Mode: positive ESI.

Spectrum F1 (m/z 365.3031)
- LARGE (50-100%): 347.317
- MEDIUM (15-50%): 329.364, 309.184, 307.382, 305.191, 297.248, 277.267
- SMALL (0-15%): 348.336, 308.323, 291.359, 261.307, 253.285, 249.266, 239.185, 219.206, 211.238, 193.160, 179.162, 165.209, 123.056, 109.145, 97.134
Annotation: Ion formula probably C21H42NaO3+. This ion alone may not settle the call. Eluted at 1899 s.

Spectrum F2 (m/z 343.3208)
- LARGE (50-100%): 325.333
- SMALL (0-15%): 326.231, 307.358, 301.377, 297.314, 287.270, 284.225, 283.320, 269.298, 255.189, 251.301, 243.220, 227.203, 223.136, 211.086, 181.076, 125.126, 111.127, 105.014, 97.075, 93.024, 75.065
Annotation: Ion formula probably C21H43O3+. Some main peaks are unassigned, so the spectrum may be mixed. Eluted at 1901 s.

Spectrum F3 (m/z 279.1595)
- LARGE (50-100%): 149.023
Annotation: Likely formula C16H22O4 ([M+H]+, ion C16H23O4+). (p = 0.99). Eluted at 1905 s.
Possible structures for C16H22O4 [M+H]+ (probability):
0.30 Dibutyl phthalate, CCCCOC(=O)c1ccccc1C(=O)OCCCC
0.07 Diisobutyl phthalate, CC(C)COC(=O)c1ccccc1C(=O)OCC(C)C
0.05 MEHP, CCCCC(CC)COC(=O)c1ccccc1C(=O)O
0.58 none of these

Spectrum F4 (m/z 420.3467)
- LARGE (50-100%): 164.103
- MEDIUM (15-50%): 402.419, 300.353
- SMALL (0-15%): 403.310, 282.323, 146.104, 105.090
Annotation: Ion formula probably C26H46NO3+. Some main peaks are unassigned, so the spectrum may be mixed. Eluted at 1911 s.

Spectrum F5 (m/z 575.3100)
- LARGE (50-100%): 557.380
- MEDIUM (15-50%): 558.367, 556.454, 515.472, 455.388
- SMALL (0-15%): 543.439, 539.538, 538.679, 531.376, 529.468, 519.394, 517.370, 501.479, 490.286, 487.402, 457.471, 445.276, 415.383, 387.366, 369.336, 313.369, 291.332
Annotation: Ion formula probably C34H43N2O6+. This scan alone may not settle the call. Eluted at 1914 s.

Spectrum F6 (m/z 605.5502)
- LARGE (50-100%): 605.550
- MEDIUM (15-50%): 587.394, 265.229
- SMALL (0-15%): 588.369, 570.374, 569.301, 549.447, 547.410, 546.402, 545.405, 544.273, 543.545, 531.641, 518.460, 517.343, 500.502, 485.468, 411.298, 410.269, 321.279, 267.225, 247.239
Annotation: Ion formula probably C39H73O4+. Eluted at 1918 s.

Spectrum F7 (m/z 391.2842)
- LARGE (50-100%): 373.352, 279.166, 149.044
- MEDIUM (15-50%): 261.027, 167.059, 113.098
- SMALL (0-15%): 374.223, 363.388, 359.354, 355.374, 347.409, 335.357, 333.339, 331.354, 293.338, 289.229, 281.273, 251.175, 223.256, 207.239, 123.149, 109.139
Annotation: Ion formula probably C24H39O4+. Some main peaks are unassigned, so the spectrum may be mixed. Eluted at 1921 s.

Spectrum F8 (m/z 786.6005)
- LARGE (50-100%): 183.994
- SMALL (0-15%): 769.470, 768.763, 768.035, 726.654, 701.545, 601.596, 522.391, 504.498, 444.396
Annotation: Ion formula probably C44H85NO8P+. (p = 0.51). Eluted at 1924 s.

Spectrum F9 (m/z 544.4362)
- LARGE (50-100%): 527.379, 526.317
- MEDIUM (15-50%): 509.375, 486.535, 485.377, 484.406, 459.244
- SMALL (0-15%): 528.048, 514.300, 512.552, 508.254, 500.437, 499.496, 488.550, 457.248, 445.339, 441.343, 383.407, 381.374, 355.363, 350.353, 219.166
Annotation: Ion formula probably C34H58NO4+. This scan alone may not settle the call. Some main peaks are unassigned, so the spectrum may be mixed. Eluted at 1934 s.

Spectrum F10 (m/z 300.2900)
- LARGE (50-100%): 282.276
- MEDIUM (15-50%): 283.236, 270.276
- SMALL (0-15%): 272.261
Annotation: The ion is C18H38NO2+. Eluted at 1935 s.

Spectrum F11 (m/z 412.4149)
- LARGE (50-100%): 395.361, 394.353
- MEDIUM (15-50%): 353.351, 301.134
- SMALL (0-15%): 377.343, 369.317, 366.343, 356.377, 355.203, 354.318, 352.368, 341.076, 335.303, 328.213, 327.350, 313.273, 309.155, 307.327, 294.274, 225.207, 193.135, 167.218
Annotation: Ion formula probably C26H54NO2+. This scan alone may not settle the call. Some main peaks are unassigned, so the spectrum may be mixed. Eluted at 1938 s.

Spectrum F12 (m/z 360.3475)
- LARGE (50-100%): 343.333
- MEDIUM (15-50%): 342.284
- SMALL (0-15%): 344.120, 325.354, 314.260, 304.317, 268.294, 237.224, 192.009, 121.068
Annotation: Ion formula probably C21H46NO3+. This scan alone may not settle the call. Eluted at 1939 s.

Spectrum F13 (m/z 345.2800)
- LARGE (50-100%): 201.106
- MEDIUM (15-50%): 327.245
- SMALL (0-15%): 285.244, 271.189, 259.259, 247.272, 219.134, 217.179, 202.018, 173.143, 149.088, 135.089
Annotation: The ion is C23H37O2+. This scan alone may not settle the call. Some main peaks are unassigned, so the spectrum may be mixed. Eluted at 1941 s.

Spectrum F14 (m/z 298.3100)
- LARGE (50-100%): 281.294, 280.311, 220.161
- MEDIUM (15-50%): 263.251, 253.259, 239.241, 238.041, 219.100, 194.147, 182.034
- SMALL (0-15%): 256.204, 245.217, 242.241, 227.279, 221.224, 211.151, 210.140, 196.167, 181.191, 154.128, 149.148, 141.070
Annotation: Ion formula probably C19H40NO+. Eluted at 1943 s.

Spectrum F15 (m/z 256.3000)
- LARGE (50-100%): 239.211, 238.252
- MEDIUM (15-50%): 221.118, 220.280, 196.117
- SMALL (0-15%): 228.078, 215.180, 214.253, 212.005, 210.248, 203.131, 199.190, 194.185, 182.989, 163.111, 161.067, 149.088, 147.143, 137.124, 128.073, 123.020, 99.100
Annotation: Losses from the precursor: C3H6 to 214.253. Ion formula probably C17H38N+. Some main peaks are unassigned, so the spectrum may be mixed. Eluted at 1949 s.

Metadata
Species: Homo sapiens
Acquired on: LTQ Orbitrap Velos
Study design: Lipidomics of primary human airway epithelial cells infected with recombinant icMERS-CoV or mock-treated, sampled over a 0 to 48 h time course. The design compares infected with time-matched mock cells to define the host lipid response.
Material: primary human airway epithelial cells
Extract: MPLEx chloroform/methanol, lipid phase
Treatment: icMERS-CoV infection
Method: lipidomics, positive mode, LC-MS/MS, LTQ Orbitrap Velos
Time: 36 h
Project: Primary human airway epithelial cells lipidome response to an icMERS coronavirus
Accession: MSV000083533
